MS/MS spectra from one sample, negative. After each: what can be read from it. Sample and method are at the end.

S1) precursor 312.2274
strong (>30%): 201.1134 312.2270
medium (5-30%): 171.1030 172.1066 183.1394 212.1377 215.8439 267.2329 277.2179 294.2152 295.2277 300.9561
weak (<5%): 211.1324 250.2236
Ion C18H31O4-, likely [M-H]- of C18H32O4; structure open. The selected precursor is its M+1 isotope peak. RT 2.7 min. Collision energy 28.

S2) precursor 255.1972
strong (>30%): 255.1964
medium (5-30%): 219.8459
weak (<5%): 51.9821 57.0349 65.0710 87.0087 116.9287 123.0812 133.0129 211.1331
By mass alone: 87.0087 C3H3O3-, 57.0349 C3H5O-. The spectrum may be mixed. RT 2.7 min. Collision energy 28.

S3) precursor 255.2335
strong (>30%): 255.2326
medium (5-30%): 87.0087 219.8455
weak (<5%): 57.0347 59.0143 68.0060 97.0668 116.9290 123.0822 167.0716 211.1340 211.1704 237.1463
Ion C16H31O2-, likely [M-H]- of C16H32O2; structure open. The spectrum may be mixed. RT 2.7 min. Collision energy 28.

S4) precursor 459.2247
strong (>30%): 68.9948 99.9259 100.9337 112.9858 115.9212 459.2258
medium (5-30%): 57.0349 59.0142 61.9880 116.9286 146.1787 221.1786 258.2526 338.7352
By mass alone: 59.0142 C2H3O2-, 57.0349 C3H5O-. The spectrum may be mixed. RT 2.7 min. Collision energy 28.

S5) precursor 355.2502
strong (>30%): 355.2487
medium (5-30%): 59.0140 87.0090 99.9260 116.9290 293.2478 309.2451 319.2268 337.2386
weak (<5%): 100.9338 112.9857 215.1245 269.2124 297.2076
Ion formula probably C20H35O5-. A better scan would help confirm this. The spectrum may be mixed. RT 2.7 min. Collision energy 28.

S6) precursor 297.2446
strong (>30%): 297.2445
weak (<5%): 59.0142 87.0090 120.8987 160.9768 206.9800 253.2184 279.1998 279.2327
Ion formula probably C18H33O3-. The spectrum may be mixed. RT 2.7 min. Collision energy 28.
Peak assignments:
59.0142 C2H3O2-
87.0090 C3H3O3-
253.2184 C16H29O2- (C2H4O lost)
279.2327 C18H31O2- (H2O lost)
297.2445 C18H33O3- (precursor)

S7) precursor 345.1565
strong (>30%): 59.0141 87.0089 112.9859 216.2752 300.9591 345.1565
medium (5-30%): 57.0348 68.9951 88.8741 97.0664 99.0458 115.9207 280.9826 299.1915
Ion formula probably C16H25O8-. The call may need more than this one scan. The spectrum may be mixed. RT 2.7 min. Collision energy 28.

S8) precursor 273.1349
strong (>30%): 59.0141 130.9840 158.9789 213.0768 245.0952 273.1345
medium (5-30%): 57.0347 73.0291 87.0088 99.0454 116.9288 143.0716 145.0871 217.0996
Ion formula probably C13H21O6-. The spectrum may be mixed. RT 2.7 min. Collision energy 28.

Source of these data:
Species: Mus musculus
Instrument: Thermo Q Exactive HF hybrid Orbitrap
Preparation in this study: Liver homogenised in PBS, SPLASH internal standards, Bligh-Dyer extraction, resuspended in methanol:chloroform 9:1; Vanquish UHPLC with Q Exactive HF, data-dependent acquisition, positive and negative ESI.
Sample metadata: material: liver; medium: standard chow diet
Project: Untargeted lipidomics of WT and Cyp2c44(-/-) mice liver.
